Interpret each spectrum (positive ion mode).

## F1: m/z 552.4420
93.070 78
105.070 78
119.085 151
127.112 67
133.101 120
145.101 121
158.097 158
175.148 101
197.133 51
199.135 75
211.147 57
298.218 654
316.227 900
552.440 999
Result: Small ions: 158.097 C11H12N+, 119.085 C9H11+, 105.070 C8H9+, 93.070 C7H9+. tR 19.1 min.

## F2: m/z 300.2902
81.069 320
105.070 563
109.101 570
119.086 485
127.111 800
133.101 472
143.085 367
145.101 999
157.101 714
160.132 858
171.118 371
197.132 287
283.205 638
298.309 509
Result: Ion formula probably C18H38NO2+. This scan alone may not settle the call. tR 18.7 min.

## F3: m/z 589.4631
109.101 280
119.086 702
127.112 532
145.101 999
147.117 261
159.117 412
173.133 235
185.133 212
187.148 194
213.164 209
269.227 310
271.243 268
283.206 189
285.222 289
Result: Small ions: 119.086 C9H11+, 109.101 C8H13+. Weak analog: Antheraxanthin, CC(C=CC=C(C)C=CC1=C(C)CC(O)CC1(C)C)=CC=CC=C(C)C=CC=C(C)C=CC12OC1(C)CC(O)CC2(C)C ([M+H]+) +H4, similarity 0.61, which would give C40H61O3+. tR 18.9 min.

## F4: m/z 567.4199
127.111 119
143.085 154
145.101 217
157.101 202
169.101 119
183.116 130
197.132 145
209.132 140 C16H17+
265.194 203 C20H25+
281.189 225 C20H25O+
283.205 507 C20H27O+
285.221 135 C20H29O+
549.407 120 C40H53O+ (loss of H2O)
567.417 999 precursor
Result: Ion formula probably C40H55O2+. tR 18.3 min.

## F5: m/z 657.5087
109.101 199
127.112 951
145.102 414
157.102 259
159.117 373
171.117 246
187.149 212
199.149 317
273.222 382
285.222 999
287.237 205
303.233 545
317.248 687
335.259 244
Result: Small ions: 109.101 C8H13+. tR 18.5 min.

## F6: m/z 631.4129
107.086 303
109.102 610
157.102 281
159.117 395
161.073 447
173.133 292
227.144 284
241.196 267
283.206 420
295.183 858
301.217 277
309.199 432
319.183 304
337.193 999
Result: Small ions: 109.102 C8H13+, 107.086 C8H11+. tR 19.3 min.

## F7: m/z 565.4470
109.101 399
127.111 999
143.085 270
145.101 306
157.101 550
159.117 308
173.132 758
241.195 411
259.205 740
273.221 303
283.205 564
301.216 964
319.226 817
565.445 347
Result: Ranked ion formulas (unconfirmed): C34H61O6+ 0.59. If right, neutral C34H60O6, [M+H]+. Assuming C34H61O6+: main product ions: 319.226 C20H31O3+, 301.216 C20H29O2+, 283.205 C20H27O+, 273.221 C19H29O+, 259.205 C18H27O+, 241.195 C18H25+, 109.101 C8H13+. tR 18.6 min.

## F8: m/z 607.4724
109.101 343 C8H13+
119.085 228 C9H11+
127.112 646
145.101 612
157.101 378
159.117 526
171.117 415
187.148 236
199.149 365
273.221 342 C19H29O+
285.221 999 C20H29O+
287.237 362 C20H31O+
301.216 334 C20H29O2+
303.232 686 C20H31O2+
Result: Ion formula probably C40H63O4+. tR 18.7 min.

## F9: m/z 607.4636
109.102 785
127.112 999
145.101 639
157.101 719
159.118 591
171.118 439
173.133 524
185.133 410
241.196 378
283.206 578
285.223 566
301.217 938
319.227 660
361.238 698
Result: Small ions: 109.102 C8H13+. tR 19.3 min.

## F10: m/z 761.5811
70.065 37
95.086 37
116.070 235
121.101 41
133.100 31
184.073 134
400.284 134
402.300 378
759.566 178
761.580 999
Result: Small ions: 116.070 C5H10NO2+, 95.086 C7H11+, 70.065 C4H8N+. tR 19.5 min.

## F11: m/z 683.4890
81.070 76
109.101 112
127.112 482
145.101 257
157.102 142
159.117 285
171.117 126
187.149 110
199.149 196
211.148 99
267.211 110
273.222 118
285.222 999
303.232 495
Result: Small ions: 109.101 C8H13+, 81.070 C6H9+. tR 18.4 min.

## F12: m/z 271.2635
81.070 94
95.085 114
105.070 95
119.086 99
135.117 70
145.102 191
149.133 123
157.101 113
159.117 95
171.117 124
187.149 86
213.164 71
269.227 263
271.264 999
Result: C17H35O2+; most likely C17H34O2 as [M+H]+. No structure assigned. tR 19.2 min.

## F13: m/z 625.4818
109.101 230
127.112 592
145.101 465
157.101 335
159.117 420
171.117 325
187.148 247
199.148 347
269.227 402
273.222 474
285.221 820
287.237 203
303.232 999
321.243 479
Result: Ranked ion formulas (unconfirmed): C40H65O5+ 0.80. Assuming C40H65O5+: fragment formulas: 321.243 C20H33O3+, 303.232 C20H31O2+, 287.237 C20H31O+, 285.221 C20H29O+, 273.222 C19H29O+, 269.227 C20H29+, 109.101 C8H13+. tR 18.3 min.

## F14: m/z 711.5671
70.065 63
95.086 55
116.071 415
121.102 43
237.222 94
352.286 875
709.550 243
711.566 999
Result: Small ions: 116.071 C5H10NO2+, 70.065 C4H8N+. tR 19.6 min.

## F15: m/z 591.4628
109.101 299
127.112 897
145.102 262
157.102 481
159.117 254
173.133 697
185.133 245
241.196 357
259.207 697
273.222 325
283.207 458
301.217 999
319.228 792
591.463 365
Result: Small ions: 109.101 C8H13+. tR 18.8 min.

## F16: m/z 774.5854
184.074 88
472.363 51 C26H50NO6+
756.574 440 C46H78NO7+ (loss of H2O)
772.570 140
774.586 999 precursor
Result: Ion formula probably C46H80NO8+. tR 19.4 min.

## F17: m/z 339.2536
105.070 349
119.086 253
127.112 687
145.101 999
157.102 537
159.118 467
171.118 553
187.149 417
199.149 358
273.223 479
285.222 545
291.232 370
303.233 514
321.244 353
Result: Neutral losses: H2O to 321.244, 2 H2O to 303.233, 3 H2O to 285.222. Small ions: 119.086 C9H11+, 105.070 C8H9+. tR 18.8 min.

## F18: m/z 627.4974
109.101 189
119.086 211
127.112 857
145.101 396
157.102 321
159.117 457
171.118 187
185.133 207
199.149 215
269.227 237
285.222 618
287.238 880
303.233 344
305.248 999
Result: Small ions: 119.086 C9H11+, 109.101 C8H13+. tR 18.9 min.

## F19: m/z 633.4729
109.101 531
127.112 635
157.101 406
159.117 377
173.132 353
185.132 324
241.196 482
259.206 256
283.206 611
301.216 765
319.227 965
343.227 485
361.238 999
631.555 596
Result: Ranked ion formulas (unconfirmed): C38H65O7+ 0.58. If right, neutral C38H64O7, [M+H]+. Assuming C38H65O7+: fragment formulas: 361.238 C22H33O4+, 343.227 C22H31O3+, 319.227 C20H31O3+, 301.216 C20H29O2+, 283.206 C20H27O+, 259.206 C18H27O+, 241.196 C18H25+, 109.101 C8H13+. tR 19.5 min.

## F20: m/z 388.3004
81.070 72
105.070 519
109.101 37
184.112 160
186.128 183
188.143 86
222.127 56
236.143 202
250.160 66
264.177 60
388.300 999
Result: Small ions: 109.101 C8H13+, 105.070 C8H9+, 81.070 C6H9+. tR 19.3 min.

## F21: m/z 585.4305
109.101 177 C8H13+
119.086 174 C9H11+
127.111 269
143.086 194
145.101 399
157.101 481
159.117 213
197.132 189
243.174 161 C17H23O+
265.195 215 C20H25+
283.206 648 C20H27O+
285.221 378 C20H29O+
567.419 454 C40H55O2+ (loss of H2O)
585.429 999 precursor
Result: C40H57O3+; most likely C40H56O3 as [M+H]+. No structure assigned. Class: Prenol lipids. tR 18.3 min.
Structure candidates for C40H56O3 [M+H]+, most likely first: capsanthin, CC(C=CC=C(C)C=CC(=O)C1(C)CC(O)CC1(C)C)=CC=CC=C(C)C=CC=C(C)C=CC1=C(C)CC(O)CC1(C)C 0.15; Lutein 5,6-epoxide, CC(C=CC=C(C)C=CC1C(C)=CC(O)CC1(C)C)=CC=CC=C(C)C=CC=C(C)C=CC12OC1(C)CC(O)CC2(C)C 0.14; Flavoxanthin, CC(C=CC=C(C)C=CC1C(C)=CC(O)CC1(C)C)=CC=CC=C(C)C=CC=C(C)C1C=C2C(C)(C)CC(O)CC2(C)O1 0.04; not listed 0.67

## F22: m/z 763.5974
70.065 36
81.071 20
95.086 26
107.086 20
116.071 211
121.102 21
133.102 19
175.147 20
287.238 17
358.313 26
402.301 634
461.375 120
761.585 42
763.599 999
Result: Small ions: 116.071 C5H10NO2+, 70.065 C4H8N+. tR 19.6 min.

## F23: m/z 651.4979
81.070 225 C6H9+
109.101 227 C8H13+
121.102 132
127.112 580
133.101 132
145.101 520
157.101 223
159.117 320
183.117 127
199.149 251
211.148 134
267.211 181 C20H27+
285.222 999 C20H29O+
303.232 747 C20H31O2+
Result: Ion formula probably C42H67O5+. tR 19.3 min.

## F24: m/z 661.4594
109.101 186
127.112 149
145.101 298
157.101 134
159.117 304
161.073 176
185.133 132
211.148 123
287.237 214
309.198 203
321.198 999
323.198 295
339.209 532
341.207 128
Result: Small ions: 109.101 C8H13+. Ranked ion formulas (unconfirmed): C39H66O6P+ 0.20. tR 19.0 min.

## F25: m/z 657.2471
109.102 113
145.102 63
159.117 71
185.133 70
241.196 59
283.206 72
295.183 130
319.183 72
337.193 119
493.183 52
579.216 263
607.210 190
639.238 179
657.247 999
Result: Neutral losses: H2O to 639.238. Small ions: 109.102 C8H13+. tR 19.4 min.

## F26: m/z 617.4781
109.101 316 C8H13+
127.112 799
143.085 233
157.101 429
159.117 237
173.133 597
241.195 329 C18H25+
259.206 719
273.222 291 C19H29O+
283.205 469 C20H27O+
291.233 227
301.216 999 C20H29O2+
319.227 830 C20H31O3+
617.478 319 precursor
Result: Ion formula probably C38H65O6+. tR 19.0 min.

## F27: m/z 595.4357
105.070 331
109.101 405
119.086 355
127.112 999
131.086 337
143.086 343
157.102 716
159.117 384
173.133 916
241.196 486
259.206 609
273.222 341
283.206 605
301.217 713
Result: Small ions: 119.086 C9H11+, 109.101 C8H13+, 105.070 C8H9+. tR 19.4 min.

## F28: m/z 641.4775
109.101 304 C8H13+
127.111 816
133.101 241
145.101 253
157.101 419
173.132 597
241.195 321 C18H25+
259.206 651 C18H27O+
273.221 299 C19H29O+
283.206 442 C20H27O+
291.232 235 C19H31O2+
301.216 999 C20H29O2+
319.227 824 C20H31O3+
641.476 282 precursor
Result: Ion formula probably C40H65O6+. tR 18.7 min.

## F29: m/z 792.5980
184.073 21
275.201 78 C18H27O2+
774.585 999 C46H80NO8+ (loss of H2O)
790.581 131
792.595 257 precursor
Result: Ion formula probably C46H82NO9+. Another ion of the same compound would help confirm this. tR 19.5 min.

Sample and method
Species: Dictyota pinnatifida
Instrument: impact II
Preparation in this study: Organic extracts (MeOH; BuOH and EtOAc fractions of Dichothrix) analyzed by LC-MS/MS on a Bruker impact II.
Project: Sea Urchin Feeding studies
Keywords: cyanobacteria, algae, sea urchin, molassamide, dictyol B
Accession: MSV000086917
